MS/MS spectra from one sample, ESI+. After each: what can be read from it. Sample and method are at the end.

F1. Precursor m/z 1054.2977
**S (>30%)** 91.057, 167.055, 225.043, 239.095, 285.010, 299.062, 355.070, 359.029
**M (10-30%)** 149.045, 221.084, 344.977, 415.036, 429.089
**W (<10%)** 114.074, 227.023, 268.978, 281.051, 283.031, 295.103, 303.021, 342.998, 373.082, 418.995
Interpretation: Likely siloxane background ion. (p = 0.95). Observed at 778 s.

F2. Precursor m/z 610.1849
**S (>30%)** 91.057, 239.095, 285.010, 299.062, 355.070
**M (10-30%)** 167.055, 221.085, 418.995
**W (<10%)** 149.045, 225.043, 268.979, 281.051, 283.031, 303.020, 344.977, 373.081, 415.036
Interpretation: Likely siloxane background ion. (p = 0.95). Observed at 739 s.

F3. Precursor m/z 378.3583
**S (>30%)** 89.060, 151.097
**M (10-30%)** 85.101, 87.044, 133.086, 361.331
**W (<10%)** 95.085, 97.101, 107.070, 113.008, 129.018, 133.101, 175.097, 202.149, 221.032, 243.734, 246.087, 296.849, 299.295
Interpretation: [M+NH4]+ of C21H44O4; a weak lead is 2-[2-(2-pentadecoxyethoxy)ethoxy]ethanol, CCCCCCCCCCCCCCCOCCOCCOCCO or something close to it. Likely class: Organooxygen compounds. (p = 0.64). Observed at 701 s.
Structure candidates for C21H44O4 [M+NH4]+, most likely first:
  2-[2-(2-pentadecoxyethoxy)ethoxy]ethanol, CCCCCCCCCCCCCCCOCCOCCOCCO 64%
  not listed 36%
Peaks:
  m/z 361.331 C21H45O4+ loss of NH3
  m/z 151.097 C6H15O4+
  m/z 107.070 C4H11O3+
  m/z 97.101 C7H13+
  m/z 95.085 C7H11+
  m/z 87.044 C4H7O2+
  m/z 85.101 C6H13+

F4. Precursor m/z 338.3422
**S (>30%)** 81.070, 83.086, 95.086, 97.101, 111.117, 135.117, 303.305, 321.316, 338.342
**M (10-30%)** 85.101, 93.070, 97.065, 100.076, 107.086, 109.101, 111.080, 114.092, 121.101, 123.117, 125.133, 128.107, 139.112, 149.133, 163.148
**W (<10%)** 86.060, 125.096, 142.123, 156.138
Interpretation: Ion C22H44NO+, likely [M+H]+ of C22H43NO; structure open. Likely class: Fatty Acyls. (p = 0.98). Observed at 760 s.
Peaks:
  m/z 338.342 C22H44NO+ (precursor)
  m/z 321.316 C22H41O+ loss of NH3
  m/z 303.305 C22H39+ loss of H2O + NH3
  m/z 163.148 C12H19+
  m/z 156.138 C9H18NO+
  m/z 149.133 C11H17+
  m/z 142.123 C8H16NO+
  m/z 139.112 C9H15O+
  m/z 135.117 C10H15+
  m/z 128.107 C7H14NO+
  m/z 125.133 C9H17+
  m/z 125.096 C8H13O+
  m/z 123.117 C9H15+
  m/z 121.101 C9H13+
  m/z 114.092 C6H12NO+
  m/z 111.117 C8H15+
  m/z 111.080 C7H11O+
  m/z 109.101 C8H13+
  m/z 107.086 C8H11+
  m/z 100.076 C5H10NO+
  m/z 97.101 C7H13+
  m/z 97.065 C6H9O+
  m/z 95.086 C7H11+
  m/z 93.070 C7H9+
  m/z 86.060 C4H8NO+
  m/z 85.101 C6H13+
  m/z 83.086 C6H11+
  m/z 81.070 C6H9+

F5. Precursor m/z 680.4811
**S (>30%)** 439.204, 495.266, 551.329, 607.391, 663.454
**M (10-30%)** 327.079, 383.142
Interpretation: [M+NH4]+ of C42H63O4P, probably Tris(2,4-di-tert-butylphenyl)phosphate, CC(C)(C)c1ccc(OP(=O)(Oc2ccc(C(C)(C)C)cc2C(C)(C)C)Oc2ccc(C(C)(C)C)cc2C(C)(C)C)c(C(C)(C)C)c1. Likely class: Organic phosphoric acids and derivatives. (p = 0.84). Observed at 680 s.
Structure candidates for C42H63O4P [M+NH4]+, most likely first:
  Tris(2,4-di-tert-butylphenyl)phosphate, CC(C)(C)c1ccc(OP(=O)(Oc2ccc(C(C)(C)C)cc2C(C)(C)C)Oc2ccc(C(C)(C)C)cc2C(C)(C)C)c(C(C)(C)C)c1 84%
  not listed 16%
Peaks:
  m/z 663.454 C42H64O4P+ loss of NH3
  m/z 607.391 C38H56O4P+ loss of C4H11N
  m/z 551.329 C34H48O4P+
  m/z 495.266 C30H40O4P+
  m/z 439.204 C26H32O4P+
  m/z 383.142 C22H24O4P+
  m/z 327.079 C18H16O4P+

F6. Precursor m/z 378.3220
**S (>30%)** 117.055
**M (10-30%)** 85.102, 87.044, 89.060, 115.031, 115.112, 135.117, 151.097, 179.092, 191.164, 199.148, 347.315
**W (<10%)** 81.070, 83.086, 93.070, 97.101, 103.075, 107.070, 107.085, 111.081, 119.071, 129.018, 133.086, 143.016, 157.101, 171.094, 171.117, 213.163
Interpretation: Ion C20H44NO5+, likely [M+NH4]+ of C20H40O5; structure open. A better scan would help confirm this. (p = 0.83). Observed at 683 s.
Structure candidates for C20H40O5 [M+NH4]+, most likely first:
  methyl 2-[2-(2-tridecoxyethoxy)ethoxy]acetate, CCCCCCCCCCCCCOCCOCCOCC(=O)OC 43%
  not listed 57%
Peaks:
  m/z 199.148 C15H19+
  m/z 191.164 C10H23O3+
  m/z 179.092 C7H15O5+
  m/z 171.117 C13H15+
  m/z 157.101 C12H13+
  m/z 151.097 C6H15O4+
  m/z 135.117 C10H15+
  m/z 119.071 C5H11O3+
  m/z 117.055 C5H9O3+
  m/z 115.112 C7H15O+
  m/z 107.085 C8H11+
  m/z 107.070 C4H11O3+
  m/z 97.101 C7H13+
  m/z 93.070 C7H9+
  m/z 87.044 C4H7O2+
  m/z 85.102 C6H13+
  m/z 83.086 C6H11+

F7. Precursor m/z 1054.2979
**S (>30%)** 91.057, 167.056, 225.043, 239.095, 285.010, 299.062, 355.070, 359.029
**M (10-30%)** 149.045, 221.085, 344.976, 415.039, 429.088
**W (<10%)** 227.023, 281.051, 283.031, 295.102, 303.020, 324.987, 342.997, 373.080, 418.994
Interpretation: Likely siloxane background ion. (p = 0.95). Observed at 739 s.

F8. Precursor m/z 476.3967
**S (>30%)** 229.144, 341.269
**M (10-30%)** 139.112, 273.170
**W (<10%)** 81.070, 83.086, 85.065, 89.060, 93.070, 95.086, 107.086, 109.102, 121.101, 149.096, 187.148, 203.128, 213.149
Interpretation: Ion C26H54NO6+, likely [M+NH4]+ of C26H50O6; structure open. A better scan would help confirm this. (p = 0.83). Observed at 700 s.
Peaks:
  m/z 229.144 C12H21O4+
  m/z 203.128 C10H19O4+
  m/z 139.112 C9H15O+
  m/z 121.101 C9H13+
  m/z 95.086 C7H11+
  m/z 93.070 C7H9+
  m/z 85.065 C5H9O+
  m/z 81.070 C6H9+

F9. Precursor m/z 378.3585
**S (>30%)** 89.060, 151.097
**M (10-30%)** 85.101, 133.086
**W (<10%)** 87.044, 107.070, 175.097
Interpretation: [M+NH4]+ of C21H44O4; a weak lead is 2-[2-(2-pentadecoxyethoxy)ethoxy]ethanol, CCCCCCCCCCCCCCCOCCOCCOCCO or something close to it. Likely class: Organooxygen compounds. (p = 0.65). Observed at 696 s.
Structure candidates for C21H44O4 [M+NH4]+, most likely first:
  2-[2-(2-pentadecoxyethoxy)ethoxy]ethanol, CCCCCCCCCCCCCCCOCCOCCOCCO 65%
  not listed 35%
Peaks:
  m/z 151.097 C6H15O4+
  m/z 107.070 C4H11O3+
  m/z 87.044 C4H7O2+
  m/z 85.101 C6H13+

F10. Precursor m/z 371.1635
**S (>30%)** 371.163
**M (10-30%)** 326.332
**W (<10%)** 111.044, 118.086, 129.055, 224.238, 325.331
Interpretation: Fragments with one fitting formula: 129.055 C6H9O3+, 118.086 C5H12NO2+, 111.044 C6H7O2+. Observed at 758 s.

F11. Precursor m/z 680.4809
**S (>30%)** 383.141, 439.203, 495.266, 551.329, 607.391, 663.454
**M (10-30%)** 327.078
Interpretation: [M+NH4]+ of C42H63O4P, probably Tris(2,4-di-tert-butylphenyl)phosphate, CC(C)(C)c1ccc(OP(=O)(Oc2ccc(C(C)(C)C)cc2C(C)(C)C)Oc2ccc(C(C)(C)C)cc2C(C)(C)C)c(C(C)(C)C)c1. Likely class: Organic phosphoric acids and derivatives. (p = 0.84). Observed at 674 s.
Structure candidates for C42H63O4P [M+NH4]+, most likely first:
  Tris(2,4-di-tert-butylphenyl)phosphate, CC(C)(C)c1ccc(OP(=O)(Oc2ccc(C(C)(C)C)cc2C(C)(C)C)Oc2ccc(C(C)(C)C)cc2C(C)(C)C)c(C(C)(C)C)c1 84%
  not listed 16%
Peaks:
  m/z 663.454 C42H64O4P+ loss of NH3
  m/z 607.391 C38H56O4P+ loss of C4H11N
  m/z 551.329 C34H48O4P+
  m/z 495.266 C30H40O4P+
  m/z 439.203 C26H32O4P+
  m/z 383.141 C22H24O4P+
  m/z 327.078 C18H16O4P+

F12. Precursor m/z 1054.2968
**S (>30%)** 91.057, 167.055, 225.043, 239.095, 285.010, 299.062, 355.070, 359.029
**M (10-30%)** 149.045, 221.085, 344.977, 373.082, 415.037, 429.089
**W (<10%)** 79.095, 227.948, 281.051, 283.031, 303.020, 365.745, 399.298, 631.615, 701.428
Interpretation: Likely siloxane background ion. (p = 0.95). Observed at 719 s.

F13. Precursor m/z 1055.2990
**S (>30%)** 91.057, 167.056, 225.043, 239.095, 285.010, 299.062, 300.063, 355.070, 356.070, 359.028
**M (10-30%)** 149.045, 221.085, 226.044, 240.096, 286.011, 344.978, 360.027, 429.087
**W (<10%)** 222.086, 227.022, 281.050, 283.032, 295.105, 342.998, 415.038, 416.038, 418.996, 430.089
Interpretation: Likely siloxane background ion. (p = 0.95). Observed at 756 s.

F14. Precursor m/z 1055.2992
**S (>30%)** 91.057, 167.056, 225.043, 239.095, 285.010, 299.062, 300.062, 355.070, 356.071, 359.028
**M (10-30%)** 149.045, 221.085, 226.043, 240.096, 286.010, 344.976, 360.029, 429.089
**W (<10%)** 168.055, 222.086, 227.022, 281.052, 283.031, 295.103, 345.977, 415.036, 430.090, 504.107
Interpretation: Likely siloxane background ion. (p = 0.95). Observed at 733 s.

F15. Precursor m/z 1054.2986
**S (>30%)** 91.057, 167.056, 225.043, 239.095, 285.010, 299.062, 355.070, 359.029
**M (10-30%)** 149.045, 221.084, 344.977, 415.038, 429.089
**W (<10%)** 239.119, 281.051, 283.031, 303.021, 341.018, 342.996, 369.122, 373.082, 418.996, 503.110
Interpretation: Likely siloxane background ion. (p = 0.95). Observed at 744 s.

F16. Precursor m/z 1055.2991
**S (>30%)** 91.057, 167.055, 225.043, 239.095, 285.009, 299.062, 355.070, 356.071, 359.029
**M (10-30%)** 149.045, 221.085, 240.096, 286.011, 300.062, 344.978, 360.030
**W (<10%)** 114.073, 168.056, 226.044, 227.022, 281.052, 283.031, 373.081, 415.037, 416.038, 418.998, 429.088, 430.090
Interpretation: Likely siloxane background ion. (p = 0.95). Observed at 767 s.

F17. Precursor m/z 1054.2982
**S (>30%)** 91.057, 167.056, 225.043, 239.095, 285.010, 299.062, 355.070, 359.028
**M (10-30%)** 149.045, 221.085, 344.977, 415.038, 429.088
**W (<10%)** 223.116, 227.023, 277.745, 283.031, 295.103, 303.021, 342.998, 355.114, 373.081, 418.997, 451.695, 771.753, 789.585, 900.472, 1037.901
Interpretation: Likely siloxane background ion. (p = 0.95). Observed at 707 s.

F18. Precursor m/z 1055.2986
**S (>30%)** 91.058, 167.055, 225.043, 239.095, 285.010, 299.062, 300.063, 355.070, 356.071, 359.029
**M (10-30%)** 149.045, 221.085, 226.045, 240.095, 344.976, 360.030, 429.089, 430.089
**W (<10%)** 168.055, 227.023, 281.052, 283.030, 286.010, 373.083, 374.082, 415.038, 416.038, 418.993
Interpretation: Likely siloxane background ion. (p = 0.95). Observed at 783 s.

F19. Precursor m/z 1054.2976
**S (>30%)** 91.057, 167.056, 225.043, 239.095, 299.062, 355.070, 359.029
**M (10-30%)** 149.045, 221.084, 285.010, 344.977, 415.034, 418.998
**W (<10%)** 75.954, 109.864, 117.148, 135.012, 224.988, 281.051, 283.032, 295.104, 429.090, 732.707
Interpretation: Likely siloxane background ion. (p = 0.95). Observed at 750 s.

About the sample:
Source given for the study: environmental samples
Acquired on: Q Exactive
Preparation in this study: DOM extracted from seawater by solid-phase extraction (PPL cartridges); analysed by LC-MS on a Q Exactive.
Extract: solid-phase extraction (PPL)
Material: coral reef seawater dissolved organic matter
Setting: coral reef
Method: Q Exactive LC-MS
Project: DOM - Curacao Coral Reef
